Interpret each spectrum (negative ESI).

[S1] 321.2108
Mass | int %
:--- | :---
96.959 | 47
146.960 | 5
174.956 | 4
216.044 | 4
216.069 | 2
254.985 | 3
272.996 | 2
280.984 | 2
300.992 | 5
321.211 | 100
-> Likely formula C16H34O4S ([M-H]-, ion C16H33O4S-). Eluted at 5.0 min.

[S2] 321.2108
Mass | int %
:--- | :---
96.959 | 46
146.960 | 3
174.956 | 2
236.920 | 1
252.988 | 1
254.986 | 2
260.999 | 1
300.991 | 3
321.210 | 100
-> Likely formula C16H34O4S ([M-H]-, ion C16H33O4S-). Eluted at 4.6 min.

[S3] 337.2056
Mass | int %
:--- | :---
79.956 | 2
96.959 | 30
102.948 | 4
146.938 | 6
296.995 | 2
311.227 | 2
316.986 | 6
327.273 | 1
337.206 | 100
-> Likely formula C16H34O5S ([M-H]-, ion C16H33O5S-). Eluted at 5.0 min.

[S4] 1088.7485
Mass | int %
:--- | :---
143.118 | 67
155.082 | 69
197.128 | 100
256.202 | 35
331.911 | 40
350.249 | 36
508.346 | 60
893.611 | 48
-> Tentative composition C55H98N11O11-. A better scan would help confirm this. (p = 0.69). Eluted at 5.0 min.
Peak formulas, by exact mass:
  155.082: C5H9N5O-•

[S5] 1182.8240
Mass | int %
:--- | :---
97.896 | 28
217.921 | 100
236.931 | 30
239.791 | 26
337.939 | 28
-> Tentative composition C62H108N11O11-. Another ion of the same compound would help confirm this. Much of the strong signal is not assigned to this ion. Eluted at 4.7 min.

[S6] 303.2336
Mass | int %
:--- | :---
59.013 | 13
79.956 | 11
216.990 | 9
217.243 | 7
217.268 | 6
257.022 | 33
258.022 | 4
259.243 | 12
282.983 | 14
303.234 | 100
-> The ion is C20H31O2-. Eluted at 4.6 min.

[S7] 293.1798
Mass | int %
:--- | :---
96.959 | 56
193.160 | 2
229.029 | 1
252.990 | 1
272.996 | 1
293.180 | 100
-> Likely formula C14H30O4S ([M-H]-, ion C14H29O4S-). Eluted at 4.6 min.

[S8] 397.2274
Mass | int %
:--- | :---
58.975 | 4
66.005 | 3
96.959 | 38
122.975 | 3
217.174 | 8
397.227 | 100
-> Tentative composition C18H37O7S-. Eluted at 4.6 min.

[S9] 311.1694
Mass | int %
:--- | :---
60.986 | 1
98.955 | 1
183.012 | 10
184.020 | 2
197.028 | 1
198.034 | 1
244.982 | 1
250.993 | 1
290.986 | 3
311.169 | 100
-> The ion is C17H27O3S-. Eluted at 4.9 min.

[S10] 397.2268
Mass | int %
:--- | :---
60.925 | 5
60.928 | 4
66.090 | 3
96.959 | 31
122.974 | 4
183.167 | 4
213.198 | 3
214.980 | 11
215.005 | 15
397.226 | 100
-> The ion is C18H37O7S-. A better scan would help confirm this. Eluted at 5.0 min.

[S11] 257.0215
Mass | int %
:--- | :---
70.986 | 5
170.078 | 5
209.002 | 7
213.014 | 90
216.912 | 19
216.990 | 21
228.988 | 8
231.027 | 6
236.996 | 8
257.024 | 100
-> Likely nickel adduct ion: NiC6H16N2O3Cl-. A better scan would help confirm this. (p = 0.71). Eluted at 5.0 min.

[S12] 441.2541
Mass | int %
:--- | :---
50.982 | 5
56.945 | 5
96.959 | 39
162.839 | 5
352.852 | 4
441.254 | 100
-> Tentative composition C20H43O6P2-. Eluted at 4.8 min.

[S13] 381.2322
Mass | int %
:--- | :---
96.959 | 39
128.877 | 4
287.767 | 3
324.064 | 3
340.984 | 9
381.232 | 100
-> Tentative composition C18H37O6S-. A better scan would help confirm this. Eluted at 4.6 min.

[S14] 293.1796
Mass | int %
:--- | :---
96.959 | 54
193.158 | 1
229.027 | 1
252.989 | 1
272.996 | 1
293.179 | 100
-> Likely formula C14H30O4S ([M-H]-, ion C14H29O4S-). Eluted at 5.0 min.

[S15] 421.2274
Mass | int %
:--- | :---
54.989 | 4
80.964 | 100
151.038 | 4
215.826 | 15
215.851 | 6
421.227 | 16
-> Tentative composition C20H37O7S-. Eluted at 4.8 min.

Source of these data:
Species: Mus musculus
Acquired on: Thermo Q Exactive HF-X Orbitrap
Sample metadata: strain: C57BL/6J; material: liver; method: reversed phase C18 lipidomics, positive/negative switching; extract: water/methanol/MTBE liquid-liquid partition; genotype: p53 K316P mutant; chromatography: Reversed phase; Acquity BEH C18 (100 x 2.1mm, 1.7um)
Dataset: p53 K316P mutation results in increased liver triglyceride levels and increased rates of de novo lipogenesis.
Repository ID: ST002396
